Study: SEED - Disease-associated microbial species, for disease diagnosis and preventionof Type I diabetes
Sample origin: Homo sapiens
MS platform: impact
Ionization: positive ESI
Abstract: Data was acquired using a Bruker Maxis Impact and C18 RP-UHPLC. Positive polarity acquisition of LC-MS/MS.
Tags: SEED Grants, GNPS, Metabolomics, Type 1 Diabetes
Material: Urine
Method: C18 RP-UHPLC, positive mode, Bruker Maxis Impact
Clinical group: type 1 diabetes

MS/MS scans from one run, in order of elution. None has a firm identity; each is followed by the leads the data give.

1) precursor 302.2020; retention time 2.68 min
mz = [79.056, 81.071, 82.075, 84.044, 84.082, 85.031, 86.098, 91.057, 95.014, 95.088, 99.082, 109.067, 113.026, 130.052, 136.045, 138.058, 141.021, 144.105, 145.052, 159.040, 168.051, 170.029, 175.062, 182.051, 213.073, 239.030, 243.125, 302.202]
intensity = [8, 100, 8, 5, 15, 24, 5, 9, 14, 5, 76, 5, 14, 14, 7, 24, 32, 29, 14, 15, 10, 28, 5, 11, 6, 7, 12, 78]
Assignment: Small ions: 99.082 C6H11O+, 95.088 C7H11+, 84.082 C5H10N+, 81.071 C6H9+. No confident formula. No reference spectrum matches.

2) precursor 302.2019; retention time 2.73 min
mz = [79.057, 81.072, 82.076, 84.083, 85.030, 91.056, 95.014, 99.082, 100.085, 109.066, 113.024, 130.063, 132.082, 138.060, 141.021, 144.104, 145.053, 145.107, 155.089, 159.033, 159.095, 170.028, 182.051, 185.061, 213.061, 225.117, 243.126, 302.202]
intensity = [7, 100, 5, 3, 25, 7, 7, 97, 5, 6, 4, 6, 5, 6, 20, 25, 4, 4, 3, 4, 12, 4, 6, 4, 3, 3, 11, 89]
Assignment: Neutral losses: C3H9N to 243.126. Small ions: 85.030 C4H5O2+. No confident formula. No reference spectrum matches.

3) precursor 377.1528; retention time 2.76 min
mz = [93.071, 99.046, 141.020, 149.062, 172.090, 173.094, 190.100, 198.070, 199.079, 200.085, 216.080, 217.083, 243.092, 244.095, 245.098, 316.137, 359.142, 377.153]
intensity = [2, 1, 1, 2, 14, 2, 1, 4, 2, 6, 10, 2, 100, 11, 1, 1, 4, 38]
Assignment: Ranked ion formulas (unconfirmed): C19H25N2O4S+ (97% of fragment height). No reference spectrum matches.

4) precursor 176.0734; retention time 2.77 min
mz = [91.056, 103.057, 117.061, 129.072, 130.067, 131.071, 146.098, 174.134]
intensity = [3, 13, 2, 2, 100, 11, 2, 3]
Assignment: Neutral losses: CH2O2 to 130.067. Ranked ion formulas (unconfirmed): C7H14NO2S+ (74% of fragment height). The first would be C7H13NO2S as [M+H]+. If C7H14NO2S+: fragments: 130.067 C6H12NS+, 103.057 C5H11S+. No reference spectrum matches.

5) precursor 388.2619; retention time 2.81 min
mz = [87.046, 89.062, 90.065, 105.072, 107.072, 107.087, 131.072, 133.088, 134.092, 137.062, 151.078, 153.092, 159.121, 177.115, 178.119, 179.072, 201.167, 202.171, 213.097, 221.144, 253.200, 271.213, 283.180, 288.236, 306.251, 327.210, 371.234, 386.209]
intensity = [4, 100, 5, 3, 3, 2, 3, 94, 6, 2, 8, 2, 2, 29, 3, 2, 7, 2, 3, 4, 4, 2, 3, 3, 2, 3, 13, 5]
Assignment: Neutral losses: NH3 to 371.234. Small ions: 89.062 C4H9O2+. Commonly read as 89.062 (polyethylene glycol unit), though other structures fit. No confident formula. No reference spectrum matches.

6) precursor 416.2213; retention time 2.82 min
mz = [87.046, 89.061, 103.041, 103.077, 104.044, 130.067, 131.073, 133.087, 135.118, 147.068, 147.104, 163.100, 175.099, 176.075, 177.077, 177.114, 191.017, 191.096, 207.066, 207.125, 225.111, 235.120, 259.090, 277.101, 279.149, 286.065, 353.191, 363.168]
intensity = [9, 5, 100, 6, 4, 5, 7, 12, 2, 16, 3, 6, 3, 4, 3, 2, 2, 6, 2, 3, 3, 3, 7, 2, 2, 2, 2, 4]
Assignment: Small ions: 103.077 C5H11O2+, 87.046 C4H7O2+. Ranked ion formulas (unconfirmed): C19H34N3O5S+ (92% of fragment height). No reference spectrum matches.

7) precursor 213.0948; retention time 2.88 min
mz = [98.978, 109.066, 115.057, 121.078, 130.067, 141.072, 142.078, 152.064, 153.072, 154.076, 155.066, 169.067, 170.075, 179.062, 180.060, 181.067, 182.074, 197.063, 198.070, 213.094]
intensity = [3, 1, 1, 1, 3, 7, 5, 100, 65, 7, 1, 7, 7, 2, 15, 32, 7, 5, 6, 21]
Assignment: Neutral losses: CH4O to 181.067. Ranked ion formulas (unconfirmed): C11H17O2S+ (83% of fragment height). If C11H17O2S+: fragment formulas: 197.063 C10H13O2S+, 181.067 C10H13OS+, 169.067 C9H13OS+, 153.072 C9H13S+, 141.072 C8H13S+. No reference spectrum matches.

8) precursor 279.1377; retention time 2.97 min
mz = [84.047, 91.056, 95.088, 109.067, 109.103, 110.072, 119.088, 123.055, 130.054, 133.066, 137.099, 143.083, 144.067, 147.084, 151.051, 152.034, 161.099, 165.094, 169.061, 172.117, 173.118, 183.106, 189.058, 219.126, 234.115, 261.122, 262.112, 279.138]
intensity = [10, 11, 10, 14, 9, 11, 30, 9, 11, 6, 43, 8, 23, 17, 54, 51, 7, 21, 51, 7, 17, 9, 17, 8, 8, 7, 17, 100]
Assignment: Neutral losses: NH3 to 262.112, CH3NO to 234.115. Ranked ion formulas (unconfirmed): C11H23N2O4S+ (77% of fragment height). If C11H23N2O4S+: peaks explained: 262.112 C11H20NO4S+, 234.115 C10H20NO3S+, 189.058 C8H13O3S+, 173.118 C9H17O3+, 172.117 C9H18NS+, 165.094 C7H17O2S+, 161.099 C8H17OS+, 152.034 C7H6NO3+, 151.051 C7H7N2O2+, 147.084 C7H15OS+, 144.067 C6H10NO3+, 143.083 C6H11N2O2+, 133.066 C9H9O+, 123.055 C6H7N2O+, 119.088 C6H15S+, 109.103 C8H13+, 109.067 C7H9O+. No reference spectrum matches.

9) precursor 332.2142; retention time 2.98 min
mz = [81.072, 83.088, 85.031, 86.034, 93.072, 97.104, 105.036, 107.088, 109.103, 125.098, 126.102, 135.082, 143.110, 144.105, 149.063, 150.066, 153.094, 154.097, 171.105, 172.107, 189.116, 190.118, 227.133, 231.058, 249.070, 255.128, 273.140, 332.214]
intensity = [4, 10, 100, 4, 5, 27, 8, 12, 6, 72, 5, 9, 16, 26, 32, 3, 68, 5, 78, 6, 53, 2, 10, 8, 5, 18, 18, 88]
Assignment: Tentative composition C15H30N3O5+. A better scan would help confirm this. Much of the strong signal is not assigned to this ion.

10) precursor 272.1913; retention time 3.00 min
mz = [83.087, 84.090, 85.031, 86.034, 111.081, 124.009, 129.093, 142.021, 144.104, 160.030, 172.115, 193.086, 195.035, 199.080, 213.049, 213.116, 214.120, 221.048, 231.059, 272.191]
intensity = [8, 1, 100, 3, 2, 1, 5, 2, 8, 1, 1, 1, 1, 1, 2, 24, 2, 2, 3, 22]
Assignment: Neutral losses: C3H9N to 213.116. Small ions: 83.087 C6H11+. No confident formula. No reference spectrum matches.

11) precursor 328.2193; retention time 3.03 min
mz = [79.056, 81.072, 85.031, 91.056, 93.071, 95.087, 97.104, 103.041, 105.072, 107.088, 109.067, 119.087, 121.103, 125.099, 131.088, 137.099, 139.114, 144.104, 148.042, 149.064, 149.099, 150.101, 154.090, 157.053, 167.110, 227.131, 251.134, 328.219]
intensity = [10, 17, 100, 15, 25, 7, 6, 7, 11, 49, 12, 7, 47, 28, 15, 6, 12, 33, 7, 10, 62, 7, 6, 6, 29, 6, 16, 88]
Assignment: Small ions: 121.103 C9H13+, 95.087 C7H11+, 93.071 C7H9+, 79.056 C6H7+. No confident formula. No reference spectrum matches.

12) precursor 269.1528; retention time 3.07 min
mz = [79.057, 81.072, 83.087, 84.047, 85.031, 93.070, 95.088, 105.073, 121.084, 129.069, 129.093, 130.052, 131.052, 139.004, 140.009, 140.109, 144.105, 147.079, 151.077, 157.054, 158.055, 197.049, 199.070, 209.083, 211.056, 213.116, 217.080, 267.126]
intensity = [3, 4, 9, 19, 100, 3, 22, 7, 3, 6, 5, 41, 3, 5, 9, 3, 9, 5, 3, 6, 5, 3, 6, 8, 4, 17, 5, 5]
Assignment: Tentative composition C13H21N2O4+. A better scan would help confirm this. Much of the strong signal is not assigned to this ion.

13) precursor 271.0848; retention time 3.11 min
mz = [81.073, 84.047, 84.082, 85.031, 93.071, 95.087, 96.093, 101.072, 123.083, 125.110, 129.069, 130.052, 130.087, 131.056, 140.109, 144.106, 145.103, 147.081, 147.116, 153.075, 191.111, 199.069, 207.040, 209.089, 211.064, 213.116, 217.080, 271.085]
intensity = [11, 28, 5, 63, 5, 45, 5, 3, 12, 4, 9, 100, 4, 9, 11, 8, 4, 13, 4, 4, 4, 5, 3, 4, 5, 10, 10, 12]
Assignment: Small ions: 140.109 C8H14NO+, 95.087 C7H11+, 84.082 C5H10N+. No confident formula. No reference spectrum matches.

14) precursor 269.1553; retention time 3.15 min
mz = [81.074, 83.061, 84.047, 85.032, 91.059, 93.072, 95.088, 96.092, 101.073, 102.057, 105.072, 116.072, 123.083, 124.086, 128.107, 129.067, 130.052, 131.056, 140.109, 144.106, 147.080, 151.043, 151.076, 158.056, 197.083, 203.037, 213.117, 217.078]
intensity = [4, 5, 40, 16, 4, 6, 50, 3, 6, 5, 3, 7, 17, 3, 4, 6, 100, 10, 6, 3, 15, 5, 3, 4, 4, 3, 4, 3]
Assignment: Small ions: 83.061 C4H7N2+. No confident formula. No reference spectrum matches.

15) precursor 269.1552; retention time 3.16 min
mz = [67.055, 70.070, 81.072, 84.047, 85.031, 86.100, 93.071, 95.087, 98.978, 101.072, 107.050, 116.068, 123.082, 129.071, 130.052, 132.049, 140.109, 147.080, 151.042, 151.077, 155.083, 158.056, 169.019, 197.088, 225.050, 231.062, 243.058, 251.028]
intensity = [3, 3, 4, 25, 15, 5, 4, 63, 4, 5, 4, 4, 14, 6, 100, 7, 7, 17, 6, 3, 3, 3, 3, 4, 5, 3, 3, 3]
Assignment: Small ions: 95.087 C7H11+. No confident formula. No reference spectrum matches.

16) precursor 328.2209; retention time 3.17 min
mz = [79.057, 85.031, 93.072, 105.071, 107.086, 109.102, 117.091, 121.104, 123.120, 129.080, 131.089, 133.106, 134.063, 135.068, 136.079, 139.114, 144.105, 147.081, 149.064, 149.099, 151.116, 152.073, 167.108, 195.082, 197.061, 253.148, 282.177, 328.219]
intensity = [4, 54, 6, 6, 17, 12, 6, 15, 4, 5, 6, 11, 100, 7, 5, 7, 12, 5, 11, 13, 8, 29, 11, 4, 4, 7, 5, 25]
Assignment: Small ions: 109.102 C8H13+, 107.086 C8H11+. No confident formula. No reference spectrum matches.

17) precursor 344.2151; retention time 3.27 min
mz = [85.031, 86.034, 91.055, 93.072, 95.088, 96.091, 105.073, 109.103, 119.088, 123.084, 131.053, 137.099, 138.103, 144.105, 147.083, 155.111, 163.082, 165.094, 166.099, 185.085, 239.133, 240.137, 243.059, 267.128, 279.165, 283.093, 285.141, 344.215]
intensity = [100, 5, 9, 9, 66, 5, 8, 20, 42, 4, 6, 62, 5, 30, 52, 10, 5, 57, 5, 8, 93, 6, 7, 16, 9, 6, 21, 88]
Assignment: Neutral losses: C3H9N to 285.141. Small ions: 109.103 C8H13+. No confident formula. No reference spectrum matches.

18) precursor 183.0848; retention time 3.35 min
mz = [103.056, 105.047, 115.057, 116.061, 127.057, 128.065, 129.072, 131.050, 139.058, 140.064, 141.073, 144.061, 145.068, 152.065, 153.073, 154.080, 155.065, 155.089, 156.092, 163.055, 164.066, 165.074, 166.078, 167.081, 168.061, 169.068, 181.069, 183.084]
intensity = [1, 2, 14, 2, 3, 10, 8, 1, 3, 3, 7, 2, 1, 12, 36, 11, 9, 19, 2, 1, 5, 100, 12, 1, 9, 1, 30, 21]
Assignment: Neutral losses: H2O to 165.074, CO to 155.089, CH2O to 153.073. Ranked ion formulas (unconfirmed): C10H15OS+ (86% of fragment height). The first would be C10H14OS as [M+H]+. If C10H15OS+: fragment formulas: 165.074 C10H13S+, 155.089 C9H15S+, 153.073 C9H13S+, 141.073 C8H13S+, 129.072 C7H13S+, 115.057 C6H11S+. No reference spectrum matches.

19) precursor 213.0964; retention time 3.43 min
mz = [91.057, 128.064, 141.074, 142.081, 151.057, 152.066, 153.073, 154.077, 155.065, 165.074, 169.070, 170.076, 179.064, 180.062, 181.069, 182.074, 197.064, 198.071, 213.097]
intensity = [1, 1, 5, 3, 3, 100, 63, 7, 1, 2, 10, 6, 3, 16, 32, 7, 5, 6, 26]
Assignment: Neutral losses: CH4O to 181.069. Ranked ion formulas (unconfirmed): C11H17O2S+ (85% of fragment height). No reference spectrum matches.
